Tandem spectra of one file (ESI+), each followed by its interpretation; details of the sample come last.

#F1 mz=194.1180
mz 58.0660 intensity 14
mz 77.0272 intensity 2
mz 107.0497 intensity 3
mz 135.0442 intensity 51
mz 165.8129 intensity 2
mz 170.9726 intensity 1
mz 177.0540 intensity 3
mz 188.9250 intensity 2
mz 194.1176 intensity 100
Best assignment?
Tentatively (4-carboxyphenyl)methyl-trimethylazanium, C[N+](C)(C)Cc1ccc(C(=O)O)cc1 (C11H16NO2, [M]+). Estimated probability 0.57. It comes off at 2.2 min.
Possible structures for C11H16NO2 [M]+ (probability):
- (4-carboxyphenyl)methyl-trimethylazanium, C[N+](C)(C)Cc1ccc(C(=O)O)cc1, p=57%
- (3-carboxyphenyl)methyl-trimethylazanium, C[N+](C)(C)Cc1cccc(C(=O)O)c1, p=6%
- none of these, p=37%
Fragment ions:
- 194.1176 C11H16NO2+ (precursor)
- 135.0442 C8H7O2+ (loss of C3H9N)
- 107.0497 C7H7O+ (loss of C4H9NO)
- 58.0660 C3H8N+ (loss of C8H8O2)

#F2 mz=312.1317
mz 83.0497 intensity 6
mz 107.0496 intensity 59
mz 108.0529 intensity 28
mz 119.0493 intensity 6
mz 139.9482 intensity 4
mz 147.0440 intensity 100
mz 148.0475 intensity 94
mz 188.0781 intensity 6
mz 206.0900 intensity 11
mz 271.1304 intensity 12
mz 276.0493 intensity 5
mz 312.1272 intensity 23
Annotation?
By mass alone: 107.0496 C7H7O+, 83.0497 C5H7O+. Formula candidates: C10H23N3O6P+ (87% of fragment height). It comes off at 4.0 min.

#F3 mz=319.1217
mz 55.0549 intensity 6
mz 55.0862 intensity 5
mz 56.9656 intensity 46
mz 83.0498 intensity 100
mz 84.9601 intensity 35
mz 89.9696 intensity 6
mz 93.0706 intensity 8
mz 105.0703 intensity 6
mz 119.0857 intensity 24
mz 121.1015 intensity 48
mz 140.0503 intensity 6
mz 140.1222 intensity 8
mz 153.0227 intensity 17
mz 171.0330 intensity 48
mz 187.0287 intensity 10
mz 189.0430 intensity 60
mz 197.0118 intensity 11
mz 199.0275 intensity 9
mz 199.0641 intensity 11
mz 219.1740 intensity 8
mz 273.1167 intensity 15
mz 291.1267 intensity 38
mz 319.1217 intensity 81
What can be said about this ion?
Best ion formula, uncertain: C18H17FN2NaO+. Estimated probability 0.55. It comes off at 5.0 min.
Possible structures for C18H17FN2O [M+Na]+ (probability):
- Fluproquazone, Cc1ccc2c(-c3ccc(F)cc3)nc(=O)n(C(C)C)c2c1, p=32%
- none of these, p=68%
Fragment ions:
- 319.1217 C18H17FN2NaO+ (precursor)
- 291.1267 C17H17FN2Na+ (loss of CO)
- 199.0641 C10H9FN2Na+ (loss of C8H8O)
- 187.0287 C8H5FN2NaO+ (loss of C10H12)
- 171.0330 C8H5FN2Na+ (loss of C10H12O)
- 121.1015 C9H13+ (loss of C9H4FN2NaO)
- 119.0857 C9H11+
- 83.0498 C5H7O+
- 55.0549 C4H7+

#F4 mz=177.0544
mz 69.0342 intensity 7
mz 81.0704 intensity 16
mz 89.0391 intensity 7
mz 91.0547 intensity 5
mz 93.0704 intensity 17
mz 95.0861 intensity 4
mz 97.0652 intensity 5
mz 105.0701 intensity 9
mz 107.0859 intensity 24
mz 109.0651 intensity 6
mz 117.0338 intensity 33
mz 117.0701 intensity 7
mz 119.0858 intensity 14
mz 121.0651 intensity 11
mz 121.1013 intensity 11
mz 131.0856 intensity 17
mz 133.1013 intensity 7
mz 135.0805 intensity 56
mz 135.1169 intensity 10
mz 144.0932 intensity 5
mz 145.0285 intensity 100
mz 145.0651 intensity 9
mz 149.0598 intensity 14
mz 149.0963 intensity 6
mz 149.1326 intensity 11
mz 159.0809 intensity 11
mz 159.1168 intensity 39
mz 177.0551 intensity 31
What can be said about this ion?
Ion formula C10H9O3+; adduct and structure open. May be an in-source fragment. It comes off at 3.7 min.

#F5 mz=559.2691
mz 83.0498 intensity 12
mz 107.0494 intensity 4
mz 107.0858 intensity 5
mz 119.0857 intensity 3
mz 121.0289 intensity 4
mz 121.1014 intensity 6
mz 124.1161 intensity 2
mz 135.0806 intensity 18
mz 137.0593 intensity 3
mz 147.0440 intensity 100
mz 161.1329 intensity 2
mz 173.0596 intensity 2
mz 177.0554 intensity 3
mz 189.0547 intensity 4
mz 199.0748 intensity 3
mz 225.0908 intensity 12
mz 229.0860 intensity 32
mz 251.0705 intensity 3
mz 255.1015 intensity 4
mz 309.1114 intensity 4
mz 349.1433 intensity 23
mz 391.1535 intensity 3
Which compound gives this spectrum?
Best ion formula, uncertain: C34H39O7+. Estimated probability 0.80. It comes off at 4.3 min.
Fragment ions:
- 349.1433 C22H21O4+
- 229.0860 C14H13O3+
- 225.0908 C15H13O2+
- 147.0440 C9H7O2+
- 135.0806 C9H11O+
- 121.1014 C9H13+
- 107.0858 C8H11+
- 107.0494 C7H7O+
- 83.0498 C5H7O+

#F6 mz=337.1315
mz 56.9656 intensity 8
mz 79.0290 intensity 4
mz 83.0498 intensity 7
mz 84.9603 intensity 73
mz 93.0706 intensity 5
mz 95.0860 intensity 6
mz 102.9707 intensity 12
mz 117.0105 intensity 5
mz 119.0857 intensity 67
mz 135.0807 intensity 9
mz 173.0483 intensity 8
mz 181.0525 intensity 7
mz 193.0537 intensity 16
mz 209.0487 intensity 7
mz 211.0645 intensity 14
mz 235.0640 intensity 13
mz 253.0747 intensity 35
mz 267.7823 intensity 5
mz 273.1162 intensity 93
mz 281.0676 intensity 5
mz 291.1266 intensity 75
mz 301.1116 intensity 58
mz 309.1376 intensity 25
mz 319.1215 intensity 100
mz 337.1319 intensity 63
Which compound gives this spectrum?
Neutral losses: H2O to 319.1215, 2 H2O to 301.1116, CH2O2 to 291.1266, CH2O2 + H2O to 273.1162. Formula candidates: C17H22ClN2O3+ (83% of fragment height); C14H25O7S+ (80% of fragment height). The first would be C17H21ClN2O3 as [M+H]+. If C17H22ClN2O3+: fragments: 319.1215 C17H20ClN2O2+, 309.1376 C16H22ClN2O2+, 301.1116 C17H18ClN2O+, 291.1266 C16H20ClN2O+, 273.1162 C16H18ClN2+, 253.0747 C12H14ClN2O2+, 235.0640 C12H12ClN2O+, 211.0645 C10H12ClN2O+, 209.0487 C10H10ClN2O+, 193.0537 C10H10ClN2+, 181.0525 C9H10ClN2+, 173.0483 C7H10ClN2O+, 135.0807 C9H11O+, 119.0857 C9H11+, 117.0105 C5H6ClO+, 95.0860 C7H11+, 93.0706 C7H9+, 83.0498 C5H7O+, 79.0290 C4H3N2+. It comes off at 3.1 min.

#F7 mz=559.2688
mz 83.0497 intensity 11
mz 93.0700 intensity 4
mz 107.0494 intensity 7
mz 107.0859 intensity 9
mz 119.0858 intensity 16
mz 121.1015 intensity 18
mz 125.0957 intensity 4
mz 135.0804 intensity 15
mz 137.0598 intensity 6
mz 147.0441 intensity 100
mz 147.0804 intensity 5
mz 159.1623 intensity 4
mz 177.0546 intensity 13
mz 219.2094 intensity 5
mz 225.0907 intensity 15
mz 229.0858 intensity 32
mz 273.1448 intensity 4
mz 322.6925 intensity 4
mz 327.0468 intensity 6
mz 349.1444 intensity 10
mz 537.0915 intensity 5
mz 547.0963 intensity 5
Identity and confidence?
Best ion formula, uncertain: C34H39O7+. Estimated probability 0.80. It comes off at 4.9 min.
Fragment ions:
- 349.1444 C22H21O4+
- 229.0858 C14H13O3+
- 225.0907 C15H13O2+
- 177.0546 C10H9O3+
- 147.0804 C10H11O+
- 147.0441 C9H7O2+
- 137.0598 C8H9O2+
- 135.0804 C9H11O+
- 125.0957 C8H13O+
- 121.1015 C9H13+
- 119.0858 C9H11+
- 107.0859 C8H11+
- 107.0494 C7H7O+
- 93.0700 C7H9+
- 83.0497 C5H7O+

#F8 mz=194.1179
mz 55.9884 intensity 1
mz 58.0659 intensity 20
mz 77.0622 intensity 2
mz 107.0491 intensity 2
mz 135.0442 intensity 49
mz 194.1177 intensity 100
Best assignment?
Tentatively (4-carboxyphenyl)methyl-trimethylazanium, C[N+](C)(C)Cc1ccc(C(=O)O)cc1 (C11H16NO2, [M]+). Estimated probability 0.58. It comes off at 1.2 min.
Possible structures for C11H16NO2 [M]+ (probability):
- (4-carboxyphenyl)methyl-trimethylazanium, C[N+](C)(C)Cc1ccc(C(=O)O)cc1, p=58%
- (3-carboxyphenyl)methyl-trimethylazanium, C[N+](C)(C)Cc1cccc(C(=O)O)c1, p=6%
- none of these, p=36%
Fragment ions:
- 194.1177 C11H16NO2+ (precursor)
- 135.0442 C8H7O2+ (loss of C3H9N)
- 58.0659 C3H8N+ (loss of C8H8O2)

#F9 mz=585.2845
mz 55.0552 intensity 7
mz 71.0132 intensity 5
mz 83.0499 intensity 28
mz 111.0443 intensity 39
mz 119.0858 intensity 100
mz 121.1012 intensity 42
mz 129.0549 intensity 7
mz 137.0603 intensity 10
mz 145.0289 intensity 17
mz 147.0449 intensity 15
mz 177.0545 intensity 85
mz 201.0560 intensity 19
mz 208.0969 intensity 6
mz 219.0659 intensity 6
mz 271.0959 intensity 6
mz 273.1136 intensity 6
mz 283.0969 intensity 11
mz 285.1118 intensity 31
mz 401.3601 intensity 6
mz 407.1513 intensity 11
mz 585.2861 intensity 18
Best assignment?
Best ion formula, uncertain: C36H41O7+. Estimated probability 0.67. It comes off at 4.7 min.
Possible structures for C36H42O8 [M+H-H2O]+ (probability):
- Bisabolocurcumin Ether, COc1cc(C=CC(=O)C=C(O)C=Cc2ccc(OC3C=C(C)C(O)CC3C(C)CC(=O)C=C(C)C)c(OC)c2)ccc1O, p=13%
- Terpecurcumin d, COc1cc(C=CC(=O)C=C(O)C=Cc2ccc(OC3CC(C(C)CC(=O)C=C(C)C)C=CC3(C)O)c(OC)c2)ccc1O, p=10%
- Terpecurcumin f, COc1cc(C=CC(=O)C=C(O)C=Cc2ccc(OC3(C)C=CC(C(C)CC(=O)C=C(C)C)CC3O)c(OC)c2)ccc1O, p=6%
- none of these, p=71%
Fragment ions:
- 585.2861 C36H41O7+ (precursor)
- 407.1513 C24H23O6+ (loss of C12H18O)
- 285.1118 C17H17O4+
- 283.0969 C17H15O4+
- 273.1136 C16H17O4+
- 271.0959 C16H15O4+
- 219.0659 C12H11O4+
- 177.0545 C10H9O3+
- 147.0449 C9H7O2+
- 145.0289 C9H5O2+
- 137.0603 C8H9O2+
- 129.0549 C6H9O3+
- 121.1012 C9H13+
- 119.0858 C9H11+
- 111.0443 C6H7O2+
- 83.0499 C5H7O+
- 71.0132 C3H3O2+
- 55.0552 C4H7+

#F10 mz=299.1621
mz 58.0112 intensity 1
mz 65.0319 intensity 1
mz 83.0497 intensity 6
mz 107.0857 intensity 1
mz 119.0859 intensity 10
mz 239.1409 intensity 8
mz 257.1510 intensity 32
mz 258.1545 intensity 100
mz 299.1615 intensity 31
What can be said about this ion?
Ion formula C17H24NaO3+; adduct and structure open. This ion alone may not settle the call. Some main peaks are unassigned, so the spectrum may be mixed. It comes off at 5.0 min.

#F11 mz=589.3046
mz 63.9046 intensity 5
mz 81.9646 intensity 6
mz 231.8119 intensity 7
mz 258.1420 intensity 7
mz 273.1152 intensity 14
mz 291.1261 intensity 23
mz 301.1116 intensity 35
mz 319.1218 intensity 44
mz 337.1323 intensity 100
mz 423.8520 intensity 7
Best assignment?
Best ion formula, uncertain: C33H41N4O6+. This scan alone may not settle the call. Estimated probability 0.57. It comes off at 3.4 min.
Possible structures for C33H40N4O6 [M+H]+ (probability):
- C=CC1=C(C)C(CC2=NC(=Cc3[nH]c(CC4NC(=O)C(C)=C4CC)c(C)c3CCC(=O)O)C(CCC(=O)O)=C2C)NC1=O, p=27%
- none of these, p=73%
Fragment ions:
- 337.1323 C20H19NO4+•
- 319.1218 C20H17NO3+•
- 291.1261 C19H17NO2+•
- 273.1152 C19H15NO+•

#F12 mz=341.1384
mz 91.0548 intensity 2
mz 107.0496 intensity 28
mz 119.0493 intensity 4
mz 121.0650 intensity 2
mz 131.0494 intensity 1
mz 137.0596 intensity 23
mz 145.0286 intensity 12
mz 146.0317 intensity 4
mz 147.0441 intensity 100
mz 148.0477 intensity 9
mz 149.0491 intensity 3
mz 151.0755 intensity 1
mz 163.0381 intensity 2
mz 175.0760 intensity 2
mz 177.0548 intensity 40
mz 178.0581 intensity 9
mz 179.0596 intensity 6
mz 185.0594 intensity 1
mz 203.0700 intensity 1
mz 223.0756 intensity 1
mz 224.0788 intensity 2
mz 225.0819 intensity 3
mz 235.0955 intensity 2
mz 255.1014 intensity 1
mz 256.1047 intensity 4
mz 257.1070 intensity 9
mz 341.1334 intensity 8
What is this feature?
[M+H]+ of C20H20O5; a weak lead is COc1cc(C=CC(=O)CC(=O)CCc2ccc(O)cc2)ccc1O or something close to it. Estimated probability 0.52. It comes off at 3.7 min.
Possible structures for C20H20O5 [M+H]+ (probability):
- COc1cc(C=CC(=O)CC(=O)CCc2ccc(O)cc2)ccc1O, p=32%
- none of these, p=68%
Fragment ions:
- 177.0548 C10H9O3+ (loss of C10H12O2)
- 147.0441 C9H7O2+ (loss of C11H14O3)
- 145.0286 C9H5O2+ (loss of C11H16O3)
- 137.0596 C8H9O2+
- 119.0493 C8H7O+
- 107.0496 C7H7O+

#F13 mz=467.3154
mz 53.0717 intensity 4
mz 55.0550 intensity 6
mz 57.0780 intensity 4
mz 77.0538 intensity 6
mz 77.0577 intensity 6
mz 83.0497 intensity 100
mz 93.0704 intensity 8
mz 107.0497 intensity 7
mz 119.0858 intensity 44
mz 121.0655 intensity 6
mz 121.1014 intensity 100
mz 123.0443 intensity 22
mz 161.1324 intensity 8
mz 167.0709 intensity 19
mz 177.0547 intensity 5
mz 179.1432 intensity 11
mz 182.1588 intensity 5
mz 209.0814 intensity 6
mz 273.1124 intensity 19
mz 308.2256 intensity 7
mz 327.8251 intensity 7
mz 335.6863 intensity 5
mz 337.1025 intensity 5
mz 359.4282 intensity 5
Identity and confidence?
Best ion formula, uncertain: C30H43O4+. Estimated probability 0.50. It comes off at 5.0 min.
Fragment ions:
- 273.1124 C16H17O4+ (loss of C14H26)
- 209.0814 C11H13O4+
- 179.1432 C12H19O+
- 177.0547 C10H9O3+
- 167.0709 C9H11O3+
- 161.1324 C12H17+
- 123.0443 C7H7O2+
- 121.1014 C9H13+
- 121.0655 C8H9O+
- 119.0858 C9H11+
- 107.0497 C7H7O+
- 93.0704 C7H9+
- 83.0497 C5H7O+
- 55.0550 C4H7+

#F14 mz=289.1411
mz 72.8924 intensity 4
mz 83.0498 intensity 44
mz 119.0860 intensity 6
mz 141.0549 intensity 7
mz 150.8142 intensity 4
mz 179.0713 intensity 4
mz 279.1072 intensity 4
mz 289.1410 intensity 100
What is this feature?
Best ion formula, uncertain: C15H22NaO4+. Estimated probability 0.70. It comes off at 4.2 min.
Possible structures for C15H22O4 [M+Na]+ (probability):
- CC(=O)OC1C(C)=CC(C)(C)C1(O)C(=O)C=C(C)C, p=16%
- none of these, p=84%
Fragment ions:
- 289.1410 C15H22NaO4+ (precursor)
- 179.0713 C10H11O3+ (loss of C5H11NaO)
- 141.0549 C7H9O3+ (loss of C8H13NaO)
- 119.0860 C9H11+ (loss of C6H11NaO4)
- 83.0498 C5H7O+

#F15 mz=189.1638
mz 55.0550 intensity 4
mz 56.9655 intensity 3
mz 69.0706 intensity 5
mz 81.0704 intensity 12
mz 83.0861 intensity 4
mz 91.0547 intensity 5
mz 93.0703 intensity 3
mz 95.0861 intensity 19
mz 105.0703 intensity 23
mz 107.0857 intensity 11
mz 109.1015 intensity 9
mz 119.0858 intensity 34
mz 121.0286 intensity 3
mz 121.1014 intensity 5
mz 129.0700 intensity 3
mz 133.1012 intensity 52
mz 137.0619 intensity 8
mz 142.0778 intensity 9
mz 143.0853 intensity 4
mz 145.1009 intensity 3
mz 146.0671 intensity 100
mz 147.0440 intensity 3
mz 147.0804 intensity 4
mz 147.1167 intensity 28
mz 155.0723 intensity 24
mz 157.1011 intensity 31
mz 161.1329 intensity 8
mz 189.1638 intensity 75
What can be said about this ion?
Ion formula C14H21+; adduct and structure open. Estimated probability 1.00. It comes off at 3.4 min.
Fragment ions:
- 189.1638 C14H21+ (precursor)
- 161.1329 C12H17+ (loss of C2H4)
- 147.1167 C11H15+ (loss of C3H6)
- 133.1012 C10H13+ (loss of C4H8)
- 121.1014 C9H13+ (loss of C5H8)
- 119.0858 C9H11+ (loss of C5H10)
- 109.1015 C8H13+ (loss of C6H8)
- 107.0857 C8H11+ (loss of C6H10)
- 105.0703 C8H9+ (loss of C6H12)
- 95.0861 C7H11+ (loss of C7H10)
- 91.0547 C7H7+ (loss of C7H14)
- 83.0861 C6H11+ (loss of C8H10)
- 81.0704 C6H9+ (loss of C8H12)
- 69.0706 C5H9+ (loss of C9H12)
- 55.0550 C4H7+ (loss of C10H14)

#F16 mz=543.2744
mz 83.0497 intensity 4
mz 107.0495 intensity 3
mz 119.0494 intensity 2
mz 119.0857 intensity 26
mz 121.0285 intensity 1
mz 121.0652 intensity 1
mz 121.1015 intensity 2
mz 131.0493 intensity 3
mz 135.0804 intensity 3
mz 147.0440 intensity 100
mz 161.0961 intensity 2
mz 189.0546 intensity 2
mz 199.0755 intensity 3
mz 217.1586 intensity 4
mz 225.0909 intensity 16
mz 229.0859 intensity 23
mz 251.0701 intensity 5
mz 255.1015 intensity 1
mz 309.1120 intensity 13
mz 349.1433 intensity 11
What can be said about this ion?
[M+H]+ of C34H38O6, probably Didemethoxybisabolocurcumin Ether, CC(C)=CC(=O)CC(C)C1CC(O)C(C)=CC1Oc1ccc(C=CC(O)=CC(=O)C=Cc2ccc(O)cc2)cc1. Estimated probability 0.76. It comes off at 5.0 min.
Possible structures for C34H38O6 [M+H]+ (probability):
- Didemethoxybisabolocurcumin Ether, CC(C)=CC(=O)CC(C)C1CC(O)C(C)=CC1Oc1ccc(C=CC(O)=CC(=O)C=Cc2ccc(O)cc2)cc1, p=76%
- none of these, p=24%
Fragment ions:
- 349.1433 C22H21O4+ (loss of C12H18O2)
- 309.1120 C19H17O4+
- 251.0701 C16H11O3+
- 229.0859 C14H13O3+
- 225.0909 C15H13O2+
- 217.1586 C15H21O+
- 147.0440 C9H7O2+ coumaroyl acylium
- 119.0857 C9H11+

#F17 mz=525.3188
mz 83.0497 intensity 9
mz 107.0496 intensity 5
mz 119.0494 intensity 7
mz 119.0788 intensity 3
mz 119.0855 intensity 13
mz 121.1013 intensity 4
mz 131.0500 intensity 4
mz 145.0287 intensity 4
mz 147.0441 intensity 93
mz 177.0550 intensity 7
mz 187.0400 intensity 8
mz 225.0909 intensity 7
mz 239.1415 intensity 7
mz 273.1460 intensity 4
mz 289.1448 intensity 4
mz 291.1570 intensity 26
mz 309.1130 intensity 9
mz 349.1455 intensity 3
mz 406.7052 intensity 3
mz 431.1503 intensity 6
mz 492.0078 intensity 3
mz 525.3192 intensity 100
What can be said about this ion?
Likely formula C30H46O6 ([M+Na]+, ion C30H46NaO6+). Estimated probability 0.90. It comes off at 4.4 min.
Fragment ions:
- 525.3192 C30H46NaO6+ (precursor)
- 291.1570 C15H24NaO4+
- 289.1448 C17H21O4+
- 273.1460 C15H22NaO3+
- 239.1415 C15H20NaO+
- 225.0909 C15H13O2+
- 187.0400 C11H7O3+
- 177.0550 C10H9O3+
- 147.0441 C9H7O2+
- 145.0287 C9H5O2+
- 121.1013 C9H13+
- 119.0855 C9H11+
- 119.0494 C8H7O+
- 107.0496 C7H7O+
- 83.0497 C5H7O+

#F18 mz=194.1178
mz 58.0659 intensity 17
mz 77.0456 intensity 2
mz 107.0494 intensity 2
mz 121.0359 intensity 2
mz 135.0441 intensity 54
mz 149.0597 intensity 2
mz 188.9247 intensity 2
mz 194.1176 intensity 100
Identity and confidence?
Tentatively (4-carboxyphenyl)methyl-trimethylazanium, C[N+](C)(C)Cc1ccc(C(=O)O)cc1 (C11H16NO2, [M]+). Estimated probability 0.58. It comes off at 1.7 min.
Possible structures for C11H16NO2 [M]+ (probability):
- (4-carboxyphenyl)methyl-trimethylazanium, C[N+](C)(C)Cc1ccc(C(=O)O)cc1, p=58%
- (3-carboxyphenyl)methyl-trimethylazanium, C[N+](C)(C)Cc1cccc(C(=O)O)c1, p=6%
- none of these, p=36%
Fragment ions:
- 194.1176 C11H16NO2+ (precursor)
- 149.0597 C9H9O2+ (loss of C2H7N)
- 135.0441 C8H7O2+ (loss of C3H9N)
- 58.0659 C3H8N+ (loss of C8H8O2)

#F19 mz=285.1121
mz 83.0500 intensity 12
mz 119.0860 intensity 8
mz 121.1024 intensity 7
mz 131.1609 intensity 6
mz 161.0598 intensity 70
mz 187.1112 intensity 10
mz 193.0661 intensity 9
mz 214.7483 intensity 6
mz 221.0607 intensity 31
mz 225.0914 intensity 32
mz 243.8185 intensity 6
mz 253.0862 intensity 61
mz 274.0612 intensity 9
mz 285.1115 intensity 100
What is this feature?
[M+H-H2O]+ of C17H18O5; a weak lead is guaiacyl chalcone, COc1cc(C=CC(O)c2ccc(O)c(OC)c2)ccc1O or something close to it. Estimated probability 0.51. It comes off at 4.9 min.
Possible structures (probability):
- guaiacyl chalcone, COc1cc(C=CC(O)c2ccc(O)c(OC)c2)ccc1O as [M+H-H2O]+, p=38%
- COc1cc(C=C=Cc2ccc(O)c(OC)c2)ccc1O as [M+H]+, p=4%
- none of these, p=58%
Fragment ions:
- 285.1115 C17H17O4+ (precursor)
- 253.0862 C16H13O3+ (loss of CH4O)
- 225.0914 C15H13O2+ (loss of C2H4O2)
- 221.0607 C15H9O2+ (loss of C2H8O2)
- 193.0661 C14H9O+ (loss of C3H8O3)
- 187.1112 C13H15O+ (loss of C4H2O3)
- 161.0598 C10H9O2+ (loss of C7H8O2)
- 119.0860 C9H11+ (loss of C8H6O4)
- 83.0500 C5H7O+

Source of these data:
Species named by the depositors: Homo sapiens
MS platform: Q Exactive
Study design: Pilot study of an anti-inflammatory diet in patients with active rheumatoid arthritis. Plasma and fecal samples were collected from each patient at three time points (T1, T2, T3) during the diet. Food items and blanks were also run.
Extract: methanol-water (1:1)
Method: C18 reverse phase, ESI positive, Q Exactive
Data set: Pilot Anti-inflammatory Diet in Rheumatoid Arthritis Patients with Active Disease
